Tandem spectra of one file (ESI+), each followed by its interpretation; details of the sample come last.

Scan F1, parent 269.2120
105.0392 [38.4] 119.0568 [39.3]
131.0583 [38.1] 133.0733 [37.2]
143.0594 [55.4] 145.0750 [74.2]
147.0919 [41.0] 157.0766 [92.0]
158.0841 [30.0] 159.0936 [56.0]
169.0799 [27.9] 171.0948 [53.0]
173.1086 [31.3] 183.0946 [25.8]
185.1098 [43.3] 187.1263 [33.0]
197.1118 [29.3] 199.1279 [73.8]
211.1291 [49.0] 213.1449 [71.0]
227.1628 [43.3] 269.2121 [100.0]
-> No annotation. tR 5.1 min.

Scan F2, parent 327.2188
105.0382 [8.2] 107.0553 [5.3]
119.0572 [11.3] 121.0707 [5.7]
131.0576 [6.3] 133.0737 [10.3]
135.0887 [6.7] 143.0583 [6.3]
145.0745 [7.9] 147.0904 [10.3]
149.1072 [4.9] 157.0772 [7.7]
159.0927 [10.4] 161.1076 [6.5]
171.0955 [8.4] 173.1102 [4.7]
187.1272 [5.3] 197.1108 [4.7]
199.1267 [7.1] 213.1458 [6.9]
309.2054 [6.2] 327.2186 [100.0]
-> By mass alone: 161.1076 C10H13N2+, 149.1072 C9H13N2+. tR 5.1 min.

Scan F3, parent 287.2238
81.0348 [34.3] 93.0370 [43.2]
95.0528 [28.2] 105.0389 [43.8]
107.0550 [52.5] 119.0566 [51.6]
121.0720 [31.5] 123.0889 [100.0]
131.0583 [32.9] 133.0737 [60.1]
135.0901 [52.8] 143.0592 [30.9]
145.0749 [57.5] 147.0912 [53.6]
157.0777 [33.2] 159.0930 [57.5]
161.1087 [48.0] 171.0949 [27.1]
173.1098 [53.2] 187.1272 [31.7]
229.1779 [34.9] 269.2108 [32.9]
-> By mass alone: 147.0912 C9H11N2+. tR 5.1 min.

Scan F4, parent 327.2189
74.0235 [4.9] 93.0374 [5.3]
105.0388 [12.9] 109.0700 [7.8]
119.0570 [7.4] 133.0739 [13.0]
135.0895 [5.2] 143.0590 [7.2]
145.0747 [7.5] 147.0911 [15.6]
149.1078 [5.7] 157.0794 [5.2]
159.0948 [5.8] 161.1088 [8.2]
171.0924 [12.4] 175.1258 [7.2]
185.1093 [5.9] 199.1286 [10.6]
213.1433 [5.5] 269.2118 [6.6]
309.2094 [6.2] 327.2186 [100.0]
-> By mass alone: 149.1078 C9H13N2+, 147.0911 C9H11N2+, 74.0235 C2H4NO2+. tR 5.1 min.

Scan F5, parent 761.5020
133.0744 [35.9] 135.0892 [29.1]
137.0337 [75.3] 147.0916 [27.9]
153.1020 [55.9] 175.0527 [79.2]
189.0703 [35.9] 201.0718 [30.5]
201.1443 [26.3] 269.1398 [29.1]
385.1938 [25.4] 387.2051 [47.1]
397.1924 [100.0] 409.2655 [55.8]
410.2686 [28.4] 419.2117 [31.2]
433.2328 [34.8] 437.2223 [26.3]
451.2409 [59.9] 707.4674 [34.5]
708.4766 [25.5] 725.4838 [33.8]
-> Mass differences fit 3 H2O to 707.4674. By mass alone: 153.1020 C8H13N2O+, 147.0916 C9H11N2+. tR 5.2 min.

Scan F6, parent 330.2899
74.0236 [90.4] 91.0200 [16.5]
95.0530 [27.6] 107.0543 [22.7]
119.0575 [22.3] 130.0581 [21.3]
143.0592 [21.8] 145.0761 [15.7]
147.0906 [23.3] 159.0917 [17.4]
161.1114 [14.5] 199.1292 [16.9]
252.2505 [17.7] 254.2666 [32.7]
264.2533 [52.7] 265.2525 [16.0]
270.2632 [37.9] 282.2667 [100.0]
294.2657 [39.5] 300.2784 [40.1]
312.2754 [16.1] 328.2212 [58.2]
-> Mass differences fit CH2O to 300.2784. By mass alone: 159.0917 C10H11N2+, 145.0761 C9H9N2+, 74.0236 C2H4NO2+. tR 5.2 min.

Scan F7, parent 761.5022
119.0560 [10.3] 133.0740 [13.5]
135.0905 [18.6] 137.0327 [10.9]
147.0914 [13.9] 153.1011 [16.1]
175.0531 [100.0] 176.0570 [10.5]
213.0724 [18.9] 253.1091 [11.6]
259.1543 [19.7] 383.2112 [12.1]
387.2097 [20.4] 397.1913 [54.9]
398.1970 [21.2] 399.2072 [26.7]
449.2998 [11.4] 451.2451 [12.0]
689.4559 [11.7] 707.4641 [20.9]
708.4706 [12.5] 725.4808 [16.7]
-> Mass differences fit 2 H2O to 725.4808. By mass alone: 147.0914 C9H11N2+. tR 5.2 min.

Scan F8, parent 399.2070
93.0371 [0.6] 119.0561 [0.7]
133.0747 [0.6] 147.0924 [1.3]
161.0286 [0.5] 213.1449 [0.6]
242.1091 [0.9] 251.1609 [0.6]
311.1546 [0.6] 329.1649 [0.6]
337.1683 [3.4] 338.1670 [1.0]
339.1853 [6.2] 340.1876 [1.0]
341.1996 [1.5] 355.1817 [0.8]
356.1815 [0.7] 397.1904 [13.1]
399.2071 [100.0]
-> Tentative formulas, best first: C18H31N4O4S+, score 0.16. Mass differences fit C2H4O2 to 339.1853. tR 5.2 min.

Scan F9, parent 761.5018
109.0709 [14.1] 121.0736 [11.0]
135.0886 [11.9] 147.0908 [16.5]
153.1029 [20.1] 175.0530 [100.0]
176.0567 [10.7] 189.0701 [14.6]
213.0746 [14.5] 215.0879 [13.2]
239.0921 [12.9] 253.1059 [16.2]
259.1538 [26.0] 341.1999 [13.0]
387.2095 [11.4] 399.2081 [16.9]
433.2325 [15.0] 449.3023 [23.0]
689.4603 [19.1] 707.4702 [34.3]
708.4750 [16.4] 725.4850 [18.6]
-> Mass differences fit 3 H2O to 707.4702. tR 5.2 min.

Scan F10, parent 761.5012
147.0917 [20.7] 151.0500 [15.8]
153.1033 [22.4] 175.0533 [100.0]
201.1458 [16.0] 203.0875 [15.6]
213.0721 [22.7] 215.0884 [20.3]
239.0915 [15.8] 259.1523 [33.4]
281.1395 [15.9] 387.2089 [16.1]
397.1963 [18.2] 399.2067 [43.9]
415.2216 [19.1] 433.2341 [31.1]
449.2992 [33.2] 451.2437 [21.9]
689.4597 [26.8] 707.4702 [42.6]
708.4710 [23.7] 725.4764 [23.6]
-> By mass alone: 147.0917 C9H11N2+. tR 5.2 min.

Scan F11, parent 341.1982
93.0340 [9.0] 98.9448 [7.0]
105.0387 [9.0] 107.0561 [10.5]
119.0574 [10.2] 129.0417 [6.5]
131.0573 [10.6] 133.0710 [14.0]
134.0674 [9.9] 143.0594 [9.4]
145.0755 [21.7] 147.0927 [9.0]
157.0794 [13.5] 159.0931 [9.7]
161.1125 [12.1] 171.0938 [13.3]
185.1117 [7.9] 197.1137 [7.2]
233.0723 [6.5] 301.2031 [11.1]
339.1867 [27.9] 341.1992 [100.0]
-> By mass alone: 145.0755 C9H9N2+, 93.0340 C6H5O+. tR 5.3 min.

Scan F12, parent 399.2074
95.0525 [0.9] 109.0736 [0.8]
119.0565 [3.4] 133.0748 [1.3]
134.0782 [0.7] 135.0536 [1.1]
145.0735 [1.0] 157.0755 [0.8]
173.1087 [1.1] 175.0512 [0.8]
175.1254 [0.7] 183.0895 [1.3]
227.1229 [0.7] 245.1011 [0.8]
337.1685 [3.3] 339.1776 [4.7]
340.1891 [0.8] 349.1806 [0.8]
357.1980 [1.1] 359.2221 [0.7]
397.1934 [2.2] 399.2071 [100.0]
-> By mass alone: 157.0755 C10H9N2+. tR 5.3 min.

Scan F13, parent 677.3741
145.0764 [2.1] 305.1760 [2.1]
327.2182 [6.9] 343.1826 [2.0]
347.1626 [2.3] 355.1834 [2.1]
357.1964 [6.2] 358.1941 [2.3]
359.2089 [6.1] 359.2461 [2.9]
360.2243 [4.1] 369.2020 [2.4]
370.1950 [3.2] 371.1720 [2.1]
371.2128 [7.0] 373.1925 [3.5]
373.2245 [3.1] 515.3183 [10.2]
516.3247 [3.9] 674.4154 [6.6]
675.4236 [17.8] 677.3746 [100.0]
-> Mass differences fit C6H10O5 to 515.3183. By mass alone: 145.0764 C9H9N2+. tR 5.3 min.

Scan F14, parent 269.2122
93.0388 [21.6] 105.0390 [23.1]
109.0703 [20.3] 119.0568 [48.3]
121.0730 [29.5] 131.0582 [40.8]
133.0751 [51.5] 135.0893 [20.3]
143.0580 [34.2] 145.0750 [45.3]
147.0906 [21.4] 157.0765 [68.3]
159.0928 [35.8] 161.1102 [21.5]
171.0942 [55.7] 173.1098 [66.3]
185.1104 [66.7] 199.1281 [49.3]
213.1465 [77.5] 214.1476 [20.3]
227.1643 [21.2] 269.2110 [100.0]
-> Mass differences fit C3H6 to 227.1643. tR 5.3 min.

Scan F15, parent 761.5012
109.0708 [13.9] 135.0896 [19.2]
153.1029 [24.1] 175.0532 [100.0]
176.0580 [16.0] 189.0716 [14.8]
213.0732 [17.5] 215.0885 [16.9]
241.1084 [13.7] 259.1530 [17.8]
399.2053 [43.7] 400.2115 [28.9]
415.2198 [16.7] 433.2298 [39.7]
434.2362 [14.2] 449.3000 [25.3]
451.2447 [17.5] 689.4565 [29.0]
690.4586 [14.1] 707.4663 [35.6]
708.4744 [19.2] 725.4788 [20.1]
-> Mass differences fit 2 H2O to 725.4788, 3 H2O to 707.4663. tR 5.3 min.

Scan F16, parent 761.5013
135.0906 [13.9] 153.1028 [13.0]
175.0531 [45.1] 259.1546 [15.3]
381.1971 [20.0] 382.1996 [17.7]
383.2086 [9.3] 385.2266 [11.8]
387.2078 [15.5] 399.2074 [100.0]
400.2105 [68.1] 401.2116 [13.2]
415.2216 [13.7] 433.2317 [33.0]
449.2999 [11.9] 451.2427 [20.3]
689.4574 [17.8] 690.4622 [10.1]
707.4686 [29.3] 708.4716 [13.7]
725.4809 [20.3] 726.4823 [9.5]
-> Mass differences fit 3 H2O to 707.4686. By mass alone: 153.1028 C8H13N2O+. tR 5.4 min.

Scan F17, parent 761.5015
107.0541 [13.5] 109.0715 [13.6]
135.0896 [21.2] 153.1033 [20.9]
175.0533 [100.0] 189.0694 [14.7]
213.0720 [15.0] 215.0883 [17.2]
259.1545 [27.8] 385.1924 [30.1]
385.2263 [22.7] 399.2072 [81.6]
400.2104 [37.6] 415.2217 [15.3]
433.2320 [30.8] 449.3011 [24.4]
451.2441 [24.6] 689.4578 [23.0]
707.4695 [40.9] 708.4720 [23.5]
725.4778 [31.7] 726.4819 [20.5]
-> Mass differences fit 2 H2O to 725.4778, 3 H2O to 707.4695. tR 5.4 min.

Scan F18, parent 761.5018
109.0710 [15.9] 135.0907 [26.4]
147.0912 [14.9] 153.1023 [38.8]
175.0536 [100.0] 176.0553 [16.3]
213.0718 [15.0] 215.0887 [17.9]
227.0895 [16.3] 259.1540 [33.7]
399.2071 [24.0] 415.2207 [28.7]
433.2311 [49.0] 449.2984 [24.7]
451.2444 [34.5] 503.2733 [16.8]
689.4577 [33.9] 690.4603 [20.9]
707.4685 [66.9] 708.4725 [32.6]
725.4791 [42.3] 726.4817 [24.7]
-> Mass differences fit 2 H2O to 725.4791, 3 H2O to 707.4685. By mass alone: 153.1023 C8H13N2O+, 147.0912 C9H11N2+. tR 5.4 min.

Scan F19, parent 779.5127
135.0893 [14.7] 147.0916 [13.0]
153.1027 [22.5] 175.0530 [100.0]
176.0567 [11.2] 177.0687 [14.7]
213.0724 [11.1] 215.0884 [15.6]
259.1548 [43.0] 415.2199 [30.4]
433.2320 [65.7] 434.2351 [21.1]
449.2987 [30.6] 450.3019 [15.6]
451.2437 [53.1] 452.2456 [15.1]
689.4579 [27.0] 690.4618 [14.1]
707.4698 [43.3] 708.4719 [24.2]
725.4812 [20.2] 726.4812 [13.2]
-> Mass differences fit 3 H2O to 725.4812. By mass alone: 153.1027 C8H13N2O+, 147.0916 C9H11N2+. tR 5.4 min.

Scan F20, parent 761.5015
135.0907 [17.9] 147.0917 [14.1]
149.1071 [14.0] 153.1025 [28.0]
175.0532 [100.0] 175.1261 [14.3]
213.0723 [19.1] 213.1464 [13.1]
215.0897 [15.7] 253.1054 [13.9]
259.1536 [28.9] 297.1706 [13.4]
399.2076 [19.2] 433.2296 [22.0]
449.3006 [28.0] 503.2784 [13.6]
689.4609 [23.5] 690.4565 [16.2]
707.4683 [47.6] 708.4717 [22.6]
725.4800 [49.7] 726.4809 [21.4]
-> Mass differences fit 2 H2O to 725.4800, 3 H2O to 707.4683. By mass alone: 153.1025 C8H13N2O+, 149.1071 C9H13N2+, 147.0917 C9H11N2+. tR 5.5 min.

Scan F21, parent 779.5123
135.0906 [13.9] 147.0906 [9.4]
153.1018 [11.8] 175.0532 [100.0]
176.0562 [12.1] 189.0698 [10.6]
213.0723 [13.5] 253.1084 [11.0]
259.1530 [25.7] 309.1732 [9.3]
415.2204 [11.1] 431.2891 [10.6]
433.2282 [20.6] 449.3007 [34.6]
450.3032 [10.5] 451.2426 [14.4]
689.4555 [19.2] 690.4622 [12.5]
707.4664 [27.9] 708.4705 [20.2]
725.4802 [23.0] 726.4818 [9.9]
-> Mass differences fit 3 H2O to 725.4802. By mass alone: 153.1018 C8H13N2O+. tR 5.5 min.

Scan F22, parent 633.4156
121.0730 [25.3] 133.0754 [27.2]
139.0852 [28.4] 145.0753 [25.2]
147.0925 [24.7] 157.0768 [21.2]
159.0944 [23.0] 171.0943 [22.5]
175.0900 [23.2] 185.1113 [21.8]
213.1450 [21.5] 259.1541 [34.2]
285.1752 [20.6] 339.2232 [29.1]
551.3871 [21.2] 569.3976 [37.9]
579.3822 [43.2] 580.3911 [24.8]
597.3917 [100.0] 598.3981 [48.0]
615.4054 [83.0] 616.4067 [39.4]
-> Ion formula C40H57O6+; adduct and structure open. This ion alone may not settle the call. tR 5.5 min.

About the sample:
Species: Sarcophyton glaucum
Mass spectrometer: maXis
Setting: marine, 5-30 m depth
Extract: dichloromethane-methanol (1:1)
Method: C18 reverse phase, ESI positive, maXis
Material: soft coral, dried
Data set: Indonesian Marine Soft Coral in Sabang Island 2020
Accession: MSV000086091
